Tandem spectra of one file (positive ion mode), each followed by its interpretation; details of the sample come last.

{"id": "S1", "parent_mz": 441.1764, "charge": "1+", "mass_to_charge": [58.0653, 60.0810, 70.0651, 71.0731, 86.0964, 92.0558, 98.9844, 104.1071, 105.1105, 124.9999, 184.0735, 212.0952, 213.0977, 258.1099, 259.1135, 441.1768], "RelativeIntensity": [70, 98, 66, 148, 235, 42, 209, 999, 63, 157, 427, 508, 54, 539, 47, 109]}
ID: By mass alone: 104.1071 C5H14NO+, 86.0964 C5H12N+, 70.0651 C4H8N+, 60.0810 C3H10N+, 58.0653 C3H8N+. No confident formula. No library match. Eluted at 841 s. CE 53.

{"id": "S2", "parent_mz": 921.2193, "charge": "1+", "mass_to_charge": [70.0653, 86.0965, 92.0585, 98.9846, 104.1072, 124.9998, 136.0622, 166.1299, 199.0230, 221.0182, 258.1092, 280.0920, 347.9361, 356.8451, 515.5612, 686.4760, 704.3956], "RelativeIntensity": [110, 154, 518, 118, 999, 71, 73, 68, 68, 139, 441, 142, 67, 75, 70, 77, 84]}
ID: By mass alone: 136.0622 C5H6N5+, 104.1072 C5H14NO+, 86.0965 C5H12N+, 70.0653 C4H8N+. No confident formula. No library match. Eluted at 842 s. CE 53.

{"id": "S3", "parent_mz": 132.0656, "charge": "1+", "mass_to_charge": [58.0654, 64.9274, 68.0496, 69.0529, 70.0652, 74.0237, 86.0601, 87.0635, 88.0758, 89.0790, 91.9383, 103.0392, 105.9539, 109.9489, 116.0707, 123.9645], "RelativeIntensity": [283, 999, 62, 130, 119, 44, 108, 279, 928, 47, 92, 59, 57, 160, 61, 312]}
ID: Ion formula probably C5H10NO3+. Much of the strong signal is not assigned to this ion. Eluted at 843 s. CE 53.

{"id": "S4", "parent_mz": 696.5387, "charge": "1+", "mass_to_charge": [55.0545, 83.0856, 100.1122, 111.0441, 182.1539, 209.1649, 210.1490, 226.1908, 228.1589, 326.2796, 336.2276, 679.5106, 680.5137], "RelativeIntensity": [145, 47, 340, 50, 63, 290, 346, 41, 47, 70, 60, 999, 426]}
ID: Tentatively O=C1CCCCC(=O)NCCCCCCNC(=O)CCCCC(=O)NCCCCCCNC(=O)CCCCC(=O)NCCCCCCN1 or a related isomer (C36H66N6O6, [M+NH4]+). Eluted at 846 s. CE 53.
Assigned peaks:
  679.5106 C36H67N6O6+ (NH3 lost)
  336.2276 C18H30N3O3+
  326.2796 C18H36N3O2+
  228.1589 C12H22NO3+
  226.1908 C12H24N3O+
  210.1490 C12H20NO2+
  209.1649 C12H21N2O+
  182.1539 C11H20NO+
  111.0441 C6H7O2+
  100.1122 C6H14N+
  83.0856 C6H11+
  55.0545 C4H7+
Structure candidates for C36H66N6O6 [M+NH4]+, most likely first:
  O=C1CCCCC(=O)NCCCCCCNC(=O)CCCCC(=O)NCCCCCCNC(=O)CCCCC(=O)NCCCCCCN1 (0.36)
  none of these (0.64)

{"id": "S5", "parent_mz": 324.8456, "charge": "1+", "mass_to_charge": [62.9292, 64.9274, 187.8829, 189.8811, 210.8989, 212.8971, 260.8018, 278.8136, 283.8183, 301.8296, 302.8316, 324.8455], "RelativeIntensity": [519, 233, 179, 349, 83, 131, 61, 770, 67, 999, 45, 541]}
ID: Reads as inorganic or metal-containing ion. Eluted at 848 s. CE 53.

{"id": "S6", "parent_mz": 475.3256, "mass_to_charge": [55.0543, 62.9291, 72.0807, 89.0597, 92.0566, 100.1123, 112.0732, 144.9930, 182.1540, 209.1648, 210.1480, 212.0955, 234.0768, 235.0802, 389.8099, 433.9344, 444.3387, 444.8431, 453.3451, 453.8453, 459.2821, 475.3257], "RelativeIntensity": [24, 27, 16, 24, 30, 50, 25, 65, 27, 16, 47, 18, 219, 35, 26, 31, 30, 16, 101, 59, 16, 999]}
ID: By mass alone: 100.1123 C6H14N+, 89.0597 C4H9O2+, 72.0807 C4H10N+, 55.0543 C4H7+. No confident formula. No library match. Eluted at 849 s. CE 53.

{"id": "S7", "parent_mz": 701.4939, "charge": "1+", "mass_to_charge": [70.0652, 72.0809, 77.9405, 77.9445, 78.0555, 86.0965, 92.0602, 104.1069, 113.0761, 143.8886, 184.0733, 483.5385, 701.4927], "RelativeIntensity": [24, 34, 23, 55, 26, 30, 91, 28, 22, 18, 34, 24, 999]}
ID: By mass alone: 104.1069 C5H14NO+, 86.0965 C5H12N+, 78.0555 C2H8NO2+, 72.0809 C4H10N+, 70.0652 C4H8N+. No confident formula. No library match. Eluted at 850 s. CE 53.

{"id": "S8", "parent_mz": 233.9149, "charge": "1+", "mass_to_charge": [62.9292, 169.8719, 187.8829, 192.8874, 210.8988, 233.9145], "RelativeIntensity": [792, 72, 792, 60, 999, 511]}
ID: Reads as inorganic or metal-containing ion. Eluted at 851 s. CE 53.

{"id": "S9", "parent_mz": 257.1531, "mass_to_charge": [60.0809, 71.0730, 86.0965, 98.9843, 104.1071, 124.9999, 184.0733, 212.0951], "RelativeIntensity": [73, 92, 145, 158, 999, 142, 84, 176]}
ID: Losses from the precursor: C2H7N to 212.0951. By mass alone: 104.1071 C5H14NO+, 86.0965 C5H12N+, 60.0809 C3H10N+. No confident formula. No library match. Eluted at 852 s. CE 53.

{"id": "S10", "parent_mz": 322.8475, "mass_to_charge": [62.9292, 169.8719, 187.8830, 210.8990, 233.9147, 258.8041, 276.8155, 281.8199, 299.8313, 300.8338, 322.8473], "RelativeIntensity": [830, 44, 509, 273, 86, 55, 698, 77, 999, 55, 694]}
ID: Reads as inorganic or metal-containing ion. Eluted at 852 s. CE 53.

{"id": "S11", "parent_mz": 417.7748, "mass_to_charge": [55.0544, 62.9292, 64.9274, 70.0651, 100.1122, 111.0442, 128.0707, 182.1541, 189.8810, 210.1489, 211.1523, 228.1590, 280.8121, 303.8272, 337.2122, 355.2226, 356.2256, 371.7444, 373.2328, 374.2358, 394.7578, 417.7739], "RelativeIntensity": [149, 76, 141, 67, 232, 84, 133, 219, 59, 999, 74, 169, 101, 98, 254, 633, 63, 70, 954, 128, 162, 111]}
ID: By mass alone: 128.0707 C6H10NO2+, 111.0442 C6H7O2+, 100.1122 C6H14N+, 70.0651 C4H8N+, 55.0544 C4H7+. No confident formula. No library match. The spectrum may be mixed. Eluted at 853 s. CE 53.

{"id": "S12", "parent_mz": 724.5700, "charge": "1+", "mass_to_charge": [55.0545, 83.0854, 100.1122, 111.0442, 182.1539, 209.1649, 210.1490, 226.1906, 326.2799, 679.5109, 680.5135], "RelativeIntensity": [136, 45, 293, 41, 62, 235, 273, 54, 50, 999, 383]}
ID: By mass alone: 100.1122 C6H14N+, 55.0545 C4H7+. No confident formula. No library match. Eluted at 853 s. CE 53.

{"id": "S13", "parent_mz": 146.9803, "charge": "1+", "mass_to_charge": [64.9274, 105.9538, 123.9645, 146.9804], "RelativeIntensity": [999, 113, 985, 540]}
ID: Reads as inorganic or metal-containing ion. Eluted at 854 s. CE 53.

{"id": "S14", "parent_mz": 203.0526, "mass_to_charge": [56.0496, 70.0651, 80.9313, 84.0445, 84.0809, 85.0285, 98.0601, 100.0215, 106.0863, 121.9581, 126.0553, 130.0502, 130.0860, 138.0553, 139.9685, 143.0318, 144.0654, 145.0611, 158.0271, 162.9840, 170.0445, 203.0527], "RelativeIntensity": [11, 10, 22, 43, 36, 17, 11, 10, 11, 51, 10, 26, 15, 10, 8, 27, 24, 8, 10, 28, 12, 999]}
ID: Losses from the precursor: C2H4O2 to 143.0318. By mass alone: 145.0611 C5H9N2O3+, 138.0553 C7H8NO2+, 130.0502 C5H8NO3+, 126.0553 C6H8NO2+, 98.0601 C5H8NO+, 84.0445 C4H6NO+, 56.0496 C3H6N+. No confident formula. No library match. Eluted at 854 s. CE 53.

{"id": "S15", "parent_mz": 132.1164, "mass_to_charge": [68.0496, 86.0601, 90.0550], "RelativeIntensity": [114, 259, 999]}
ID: No confident formula. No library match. The spectrum may be mixed. Eluted at 855 s. CE 53.

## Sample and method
Acquired on: Thermo Q Exactive Orbitrap
Study design: Ovarian cancer cell lines OVCAR-5 and CaOV3 and their carboplatin-resistant derivatives were compared by untargeted metabolomics to find features of chemoresistance. Media-only controls, extraction blanks and pooled QCs were also run.
Sample: method: MS/MS positive mode; run type: pooled QC; material: Cultured cells; chromatography: HILIC; SeQuant ZIC-pHILIC (150 x 4.2 mm, 5 um)
Dataset: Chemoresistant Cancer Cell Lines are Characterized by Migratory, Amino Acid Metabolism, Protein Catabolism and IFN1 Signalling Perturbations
